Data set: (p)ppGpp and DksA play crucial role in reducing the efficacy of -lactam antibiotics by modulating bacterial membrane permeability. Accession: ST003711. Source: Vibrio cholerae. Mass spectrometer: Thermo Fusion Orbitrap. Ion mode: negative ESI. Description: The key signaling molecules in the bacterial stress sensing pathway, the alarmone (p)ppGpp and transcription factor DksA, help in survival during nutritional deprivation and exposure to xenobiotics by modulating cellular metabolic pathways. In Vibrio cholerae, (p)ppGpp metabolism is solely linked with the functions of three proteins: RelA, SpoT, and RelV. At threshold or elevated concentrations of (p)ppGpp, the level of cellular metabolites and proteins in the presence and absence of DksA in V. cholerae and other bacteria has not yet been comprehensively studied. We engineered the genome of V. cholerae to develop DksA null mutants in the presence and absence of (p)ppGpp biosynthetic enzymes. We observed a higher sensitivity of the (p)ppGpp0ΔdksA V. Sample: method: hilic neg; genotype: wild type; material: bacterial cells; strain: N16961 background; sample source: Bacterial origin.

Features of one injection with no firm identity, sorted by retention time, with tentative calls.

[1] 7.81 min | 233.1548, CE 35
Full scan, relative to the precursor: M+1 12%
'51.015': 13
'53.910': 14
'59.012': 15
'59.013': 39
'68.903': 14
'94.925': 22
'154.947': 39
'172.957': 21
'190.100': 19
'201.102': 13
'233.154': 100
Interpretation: Best ion formula, uncertain: C15H21O2-.

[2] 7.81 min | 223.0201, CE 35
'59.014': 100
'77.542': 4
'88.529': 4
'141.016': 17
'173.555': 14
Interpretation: Likely salt cluster ion: C6H9O6Na2-.

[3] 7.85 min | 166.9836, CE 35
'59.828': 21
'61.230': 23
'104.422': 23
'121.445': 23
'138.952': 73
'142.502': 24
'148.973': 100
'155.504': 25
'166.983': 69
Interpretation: Likely inorganic or metal-containing ion. A better scan would help confirm this.

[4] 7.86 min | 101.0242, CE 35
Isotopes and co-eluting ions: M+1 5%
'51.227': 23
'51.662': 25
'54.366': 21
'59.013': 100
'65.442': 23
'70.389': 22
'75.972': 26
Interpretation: Ion formula C4H5O3-; adduct and structure open. A better scan would help confirm this. Some main peaks are unassigned, so the spectrum may be mixed.

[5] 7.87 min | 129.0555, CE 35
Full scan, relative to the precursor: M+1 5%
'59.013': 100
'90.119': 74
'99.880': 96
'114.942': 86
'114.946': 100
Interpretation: Ion formula C6H9O3-; adduct and structure open. A better scan would help confirm this. Some main peaks are unassigned, so the spectrum may be mixed.

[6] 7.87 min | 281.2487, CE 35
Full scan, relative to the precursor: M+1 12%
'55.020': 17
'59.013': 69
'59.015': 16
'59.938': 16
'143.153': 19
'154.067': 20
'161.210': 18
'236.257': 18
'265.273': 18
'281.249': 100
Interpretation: Best ion formula, uncertain: C18H33O2-.

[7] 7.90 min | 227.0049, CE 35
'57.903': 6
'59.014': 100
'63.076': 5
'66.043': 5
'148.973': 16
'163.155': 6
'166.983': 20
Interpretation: No annotation. The spectrum may be mixed.

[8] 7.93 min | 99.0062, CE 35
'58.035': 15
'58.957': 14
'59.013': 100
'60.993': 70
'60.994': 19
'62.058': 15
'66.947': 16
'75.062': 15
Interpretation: Likely salt cluster ion: C2H4O3Na-. A better scan would help confirm this. The spectrum may be mixed.

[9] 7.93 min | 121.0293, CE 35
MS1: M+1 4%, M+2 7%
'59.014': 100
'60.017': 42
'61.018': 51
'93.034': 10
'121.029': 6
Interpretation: Likely formula C7H6O2 ([M-H]-, ion C7H5O2-).

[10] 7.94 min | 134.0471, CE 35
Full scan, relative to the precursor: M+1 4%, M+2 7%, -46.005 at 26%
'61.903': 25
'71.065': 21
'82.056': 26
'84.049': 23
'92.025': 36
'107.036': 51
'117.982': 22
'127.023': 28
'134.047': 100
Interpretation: Best ion formula, uncertain: C5H4N5-.

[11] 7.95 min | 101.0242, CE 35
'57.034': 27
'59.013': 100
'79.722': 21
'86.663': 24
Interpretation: Ion formula C4H5O3-; adduct and structure open.
Peaks: 57.034 C3H5O- loss of CO2 | 59.013 C2H3O2- loss of C2H2O

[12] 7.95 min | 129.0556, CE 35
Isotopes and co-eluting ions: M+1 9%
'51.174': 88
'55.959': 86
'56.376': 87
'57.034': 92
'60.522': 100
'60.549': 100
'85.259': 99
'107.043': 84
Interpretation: Best ion formula, uncertain: C6H9O3-. Some main peaks are unassigned, so the spectrum may be mixed.

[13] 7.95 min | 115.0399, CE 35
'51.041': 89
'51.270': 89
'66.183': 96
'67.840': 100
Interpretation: Best ion formula, uncertain: C5H7O3-. A better scan would help confirm this. Some main peaks are unassigned, so the spectrum may be mixed. The spectrum may be mixed.

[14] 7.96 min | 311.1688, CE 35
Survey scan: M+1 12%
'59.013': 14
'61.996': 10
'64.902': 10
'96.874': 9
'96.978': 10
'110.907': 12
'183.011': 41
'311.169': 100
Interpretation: Likely formula C17H28O3S ([M-H]-, ion C17H27O3S-). Likely class: Benzene and substituted derivatives. A better scan would help confirm this.
Chance of each structure for C17H28O3S [M-H]-: 0.05 4-undecan-3-ylbenzenesulfonic acid, CCCCCCCCC(CC)c1ccc(S(=O)(=O)O)cc1 | 0.05 C11-LAS, CCCCCCC(CCCC)c1ccc(S(=O)(=O)O)cc1 | 0.03 4-undecan-4-ylbenzenesulfonic acid, CCCCCCCC(CCC)c1ccc(S(=O)(=O)O)cc1 (in silico) | 0.03 4-undecylbenzenesulfonic acid, CCCCCCCCCCCc1ccc(S(=O)(=O)O)cc1 | 0.84 something else
Peaks: 59.013 C2H3O2- | 183.011 C8H7O3S- | 311.169 precursor

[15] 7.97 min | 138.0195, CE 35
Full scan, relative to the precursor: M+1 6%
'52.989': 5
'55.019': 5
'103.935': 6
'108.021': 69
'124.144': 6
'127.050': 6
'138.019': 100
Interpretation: Likely formula C6H5NO3 ([M-H]-, ion C6H4NO3-).

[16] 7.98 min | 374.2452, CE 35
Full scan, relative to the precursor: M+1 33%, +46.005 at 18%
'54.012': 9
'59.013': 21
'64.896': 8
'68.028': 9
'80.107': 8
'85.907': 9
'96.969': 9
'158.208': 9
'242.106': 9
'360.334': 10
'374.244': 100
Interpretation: Best ion formula, uncertain: C21H32N3O3-. This ion alone may not settle the call.

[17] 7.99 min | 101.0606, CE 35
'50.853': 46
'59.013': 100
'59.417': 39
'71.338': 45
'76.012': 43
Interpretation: Ion formula C5H9O2-; adduct and structure open. A better scan would help confirm this. Some main peaks are unassigned, so the spectrum may be mixed. The spectrum may be mixed.

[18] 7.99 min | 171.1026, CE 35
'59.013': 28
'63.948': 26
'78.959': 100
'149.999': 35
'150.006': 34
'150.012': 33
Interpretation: Best ion formula, uncertain: C9H15O3-. A better scan would help confirm this. Some main peaks are unassigned, so the spectrum may be mixed. The spectrum may be mixed.

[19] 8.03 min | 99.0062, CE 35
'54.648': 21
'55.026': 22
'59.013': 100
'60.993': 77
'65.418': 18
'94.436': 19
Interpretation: Likely salt cluster ion: C2H4O3Na-. A better scan would help confirm this.
